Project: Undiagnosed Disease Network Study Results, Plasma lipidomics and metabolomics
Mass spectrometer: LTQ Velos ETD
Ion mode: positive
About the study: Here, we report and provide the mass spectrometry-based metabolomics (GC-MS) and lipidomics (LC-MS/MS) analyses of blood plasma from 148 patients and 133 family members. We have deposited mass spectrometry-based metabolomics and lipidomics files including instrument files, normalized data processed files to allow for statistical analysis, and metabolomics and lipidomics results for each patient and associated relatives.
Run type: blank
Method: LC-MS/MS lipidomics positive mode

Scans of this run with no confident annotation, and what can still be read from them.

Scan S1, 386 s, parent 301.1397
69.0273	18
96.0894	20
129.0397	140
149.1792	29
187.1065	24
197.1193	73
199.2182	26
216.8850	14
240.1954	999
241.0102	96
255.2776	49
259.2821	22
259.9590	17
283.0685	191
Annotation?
Composition C16H22NaO4+; not identified further. This ion alone may not settle the call.

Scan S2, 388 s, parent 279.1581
128.0386	14
149.0230	999	C8H5O3+
162.1753	13
196.9257	12
206.9985	12
220.9698	45
253.1919	16
Which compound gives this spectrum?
Ion C16H23O4+, likely [M+H]+ of C16H22O4; structure open. (p = 0.96).
Chance of each structure for C16H22O4 [M+H]+: 0.30 Dibutyl phthalate, CCCCOC(=O)c1ccccc1C(=O)OCCCC; 0.11 Diisobutyl phthalate, CC(C)COC(=O)c1ccccc1C(=O)OCC(C)C; 0.08 MEHP, CCCCC(CC)COC(=O)c1ccccc1C(=O)O; 0.05 Octyl hydrogen phthalate, CCCCCCCCOC(=O)c1ccccc1C(=O)O; 0.46 something else

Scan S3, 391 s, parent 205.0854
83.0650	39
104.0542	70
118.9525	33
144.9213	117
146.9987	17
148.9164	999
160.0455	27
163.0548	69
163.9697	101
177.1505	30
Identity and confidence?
Tentative composition C12H13O3+. This scan alone may not settle the call. Some main peaks are unassigned, so the spectrum may be mixed.

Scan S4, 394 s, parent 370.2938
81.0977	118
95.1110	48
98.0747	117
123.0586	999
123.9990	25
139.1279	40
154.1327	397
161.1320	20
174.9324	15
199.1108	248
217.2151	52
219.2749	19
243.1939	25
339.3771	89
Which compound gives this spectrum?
Tentative composition C21H40NO4+. This scan alone may not settle the call. Some main peaks are unassigned, so the spectrum may be mixed.

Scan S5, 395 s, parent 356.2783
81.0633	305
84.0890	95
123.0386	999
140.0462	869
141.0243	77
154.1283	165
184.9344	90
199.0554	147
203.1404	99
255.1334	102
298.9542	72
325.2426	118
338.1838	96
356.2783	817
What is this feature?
Tentative composition C20H38NO4+. This scan alone may not settle the call. Some main peaks are unassigned, so the spectrum may be mixed.

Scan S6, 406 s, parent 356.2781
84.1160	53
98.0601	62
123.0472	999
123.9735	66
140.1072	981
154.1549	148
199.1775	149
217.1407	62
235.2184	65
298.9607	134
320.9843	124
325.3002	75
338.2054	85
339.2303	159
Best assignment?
Tentative composition C20H38NO4+.

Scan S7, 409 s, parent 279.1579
149.0229	999	C8H5O3+
163.9718	13
220.8884	19
220.9717	45
Annotation?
Ion C16H23O4+, likely [M+H]+ of C16H22O4; structure open. Likely class: Benzene and substituted derivatives. (p = 0.76).
Chance of each structure for C16H22O4 [M+H]+: 0.26 Dibutyl phthalate, CCCCOC(=O)c1ccccc1C(=O)OCCCC; 0.07 Diisobutyl phthalate, CC(C)COC(=O)c1ccccc1C(=O)OCC(C)C; 0.06 Octyl hydrogen phthalate, CCCCCCCCOC(=O)c1ccccc1C(=O)O; 0.61 something else

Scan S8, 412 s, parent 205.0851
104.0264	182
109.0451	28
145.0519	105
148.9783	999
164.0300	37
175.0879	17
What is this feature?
Tentative composition C12H13O3+. This scan alone may not settle the call. Some main peaks are unassigned, so the spectrum may be mixed.

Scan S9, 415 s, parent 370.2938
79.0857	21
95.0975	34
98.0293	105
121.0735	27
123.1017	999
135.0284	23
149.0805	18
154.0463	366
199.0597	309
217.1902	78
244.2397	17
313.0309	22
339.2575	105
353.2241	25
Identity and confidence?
Tentative composition C21H40NO4+. This scan alone may not settle the call. Some main peaks are unassigned, so the spectrum may be mixed.

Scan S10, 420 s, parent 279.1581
110.9818	17
116.9069	15
149.0229	999	C8H5O3+
196.9259	20
197.0302	15
198.9399	15
220.9702	44
229.1900	15
Annotation?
Ion C16H23O4+, likely [M+H]+ of C16H22O4; structure open. (p = 0.96).
Chance of each structure for C16H22O4 [M+H]+: 0.30 Dibutyl phthalate, CCCCOC(=O)c1ccccc1C(=O)OCCCC; 0.11 Diisobutyl phthalate, CC(C)COC(=O)c1ccccc1C(=O)OCC(C)C; 0.08 MEHP, CCCCC(CC)COC(=O)c1ccccc1C(=O)O; 0.05 Octyl hydrogen phthalate, CCCCCCCCOC(=O)c1ccccc1C(=O)O; 0.46 something else

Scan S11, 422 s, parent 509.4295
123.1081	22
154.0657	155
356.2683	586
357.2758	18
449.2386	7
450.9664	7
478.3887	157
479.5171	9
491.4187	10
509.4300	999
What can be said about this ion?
Precursor loses CH5N to 478.3887. Tentative formulas, best first: C30H57N2O4+ 0.86. If right, neutral C30H56N2O4, [M+H]+. Assuming C30H57N2O4+: main product ions: 478.3887 C29H52NO4+, 154.0657 C11H8N+.

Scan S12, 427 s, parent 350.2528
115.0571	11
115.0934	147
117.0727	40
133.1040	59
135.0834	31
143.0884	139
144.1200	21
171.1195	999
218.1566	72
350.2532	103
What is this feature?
Tentative formulas, best first: C21H36NOS+ 0.33.

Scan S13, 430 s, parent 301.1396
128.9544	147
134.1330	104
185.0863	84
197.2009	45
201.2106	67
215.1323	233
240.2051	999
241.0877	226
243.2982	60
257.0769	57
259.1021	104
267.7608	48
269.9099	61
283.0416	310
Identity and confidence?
Composition C16H22NaO4+; not identified further. This ion alone may not settle the call.

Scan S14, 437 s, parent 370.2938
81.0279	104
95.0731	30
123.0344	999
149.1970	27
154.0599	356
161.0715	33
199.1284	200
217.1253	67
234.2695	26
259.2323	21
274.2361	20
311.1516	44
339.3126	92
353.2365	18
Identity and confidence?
Tentative composition C21H40NO4+. This scan alone may not settle the call. Some main peaks are unassigned, so the spectrum may be mixed.

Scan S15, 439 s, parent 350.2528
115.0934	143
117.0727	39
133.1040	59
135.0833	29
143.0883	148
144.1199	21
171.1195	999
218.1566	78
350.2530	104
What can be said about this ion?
Tentative formulas, best first: C21H36NOS+ 0.33.

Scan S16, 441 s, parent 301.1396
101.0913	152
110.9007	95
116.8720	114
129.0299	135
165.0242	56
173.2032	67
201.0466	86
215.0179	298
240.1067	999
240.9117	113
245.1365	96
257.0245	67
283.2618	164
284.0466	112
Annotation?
Composition C16H22NaO4+; not identified further. This ion alone may not settle the call.

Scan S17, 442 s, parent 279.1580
94.8650	14
149.0229	999	C8H5O3+
158.9019	20
220.9716	40
267.7698	17
271.0328	16
Which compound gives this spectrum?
Ion C16H23O4+, likely [M+H]+ of C16H22O4; structure open. (p = 0.96).
Chance of each structure for C16H22O4 [M+H]+: 0.30 Dibutyl phthalate, CCCCOC(=O)c1ccccc1C(=O)OCCCC; 0.11 Diisobutyl phthalate, CC(C)COC(=O)c1ccccc1C(=O)OCC(C)C; 0.08 MEHP, CCCCC(CC)COC(=O)c1ccccc1C(=O)O; 0.05 Octyl hydrogen phthalate, CCCCCCCCOC(=O)c1ccccc1C(=O)O; 0.46 something else

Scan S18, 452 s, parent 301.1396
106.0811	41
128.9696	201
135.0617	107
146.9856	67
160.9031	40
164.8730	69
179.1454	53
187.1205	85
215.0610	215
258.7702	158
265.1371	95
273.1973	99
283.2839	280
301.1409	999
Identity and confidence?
Composition C16H22NaO4+; not identified further. This ion alone may not settle the call.

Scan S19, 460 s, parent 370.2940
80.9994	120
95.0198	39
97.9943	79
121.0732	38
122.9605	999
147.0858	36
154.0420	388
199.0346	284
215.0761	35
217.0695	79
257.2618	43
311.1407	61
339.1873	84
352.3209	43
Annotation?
Tentative composition C21H40NO4+. This scan alone may not settle the call.

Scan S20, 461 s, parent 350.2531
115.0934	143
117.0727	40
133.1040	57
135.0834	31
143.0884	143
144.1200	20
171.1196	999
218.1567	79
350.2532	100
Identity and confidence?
Tentative formulas, best first: C21H36NOS+ 0.33.

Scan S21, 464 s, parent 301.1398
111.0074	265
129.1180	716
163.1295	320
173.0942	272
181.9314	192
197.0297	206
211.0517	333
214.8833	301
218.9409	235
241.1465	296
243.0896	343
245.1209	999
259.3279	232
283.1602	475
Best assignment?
Composition C16H22NaO4+; not identified further. This ion alone may not settle the call.

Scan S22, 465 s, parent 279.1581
149.0229	999	C8H5O3+
191.8166	17
220.9702	34
254.0069	15
Which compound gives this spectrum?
Ion C16H23O4+, likely [M+H]+ of C16H22O4; structure open. Likely class: Benzene and substituted derivatives. (p = 0.80).
Chance of each structure for C16H22O4 [M+H]+: 0.26 Dibutyl phthalate, CCCCOC(=O)c1ccccc1C(=O)OCCCC; 0.07 Octyl hydrogen phthalate, CCCCCCCCOC(=O)c1ccccc1C(=O)O; 0.06 Diisobutyl phthalate, CC(C)COC(=O)c1ccccc1C(=O)OCC(C)C; 0.61 something else

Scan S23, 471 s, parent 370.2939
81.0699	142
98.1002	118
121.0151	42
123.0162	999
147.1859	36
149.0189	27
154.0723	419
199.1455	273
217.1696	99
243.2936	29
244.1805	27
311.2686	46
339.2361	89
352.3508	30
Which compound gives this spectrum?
Tentative composition C21H40NO4+. This scan alone may not settle the call. Some main peaks are unassigned, so the spectrum may be mixed.

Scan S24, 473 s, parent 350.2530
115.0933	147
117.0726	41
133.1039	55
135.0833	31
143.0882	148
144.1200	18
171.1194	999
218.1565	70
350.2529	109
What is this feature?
Tentative formulas, best first: C21H36NOS+ 0.30.

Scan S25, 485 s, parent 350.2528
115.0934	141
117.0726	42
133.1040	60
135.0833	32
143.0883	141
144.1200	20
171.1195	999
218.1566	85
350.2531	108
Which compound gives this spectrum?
Tentative formulas, best first: C21H36NOS+ 0.31.

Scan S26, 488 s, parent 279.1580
149.0230	999	C8H5O3+
220.9700	88
Best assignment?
Ion C16H23O4+, likely [M+H]+ of C16H22O4; structure open. This scan alone may not settle the call. (p = 0.73).
Chance of each structure for C16H22O4 [M+H]+: 0.27 Diisobutyl phthalate, CC(C)COC(=O)c1ccccc1C(=O)OCC(C)C; 0.08 Dibutyl phthalate, CCCCOC(=O)c1ccccc1C(=O)OCCCC; 0.06 Octyl hydrogen phthalate, CCCCCCCCOC(=O)c1ccccc1C(=O)O; 0.59 something else

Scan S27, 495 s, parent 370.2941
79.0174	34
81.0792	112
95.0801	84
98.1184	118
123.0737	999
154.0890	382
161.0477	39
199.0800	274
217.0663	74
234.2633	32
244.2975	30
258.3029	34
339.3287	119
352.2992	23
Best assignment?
Tentative composition C21H40NO4+. This scan alone may not settle the call. Some main peaks are unassigned, so the spectrum may be mixed.

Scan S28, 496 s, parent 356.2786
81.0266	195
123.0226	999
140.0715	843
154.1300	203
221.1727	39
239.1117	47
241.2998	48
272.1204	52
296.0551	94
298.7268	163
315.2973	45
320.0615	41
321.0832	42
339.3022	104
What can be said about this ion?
Tentative composition C20H38NO4+.

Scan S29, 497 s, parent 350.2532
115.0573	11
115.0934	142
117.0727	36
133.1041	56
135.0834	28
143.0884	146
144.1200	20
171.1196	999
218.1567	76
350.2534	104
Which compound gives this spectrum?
Tentative formulas, best first: C21H36NOS+ 0.37.
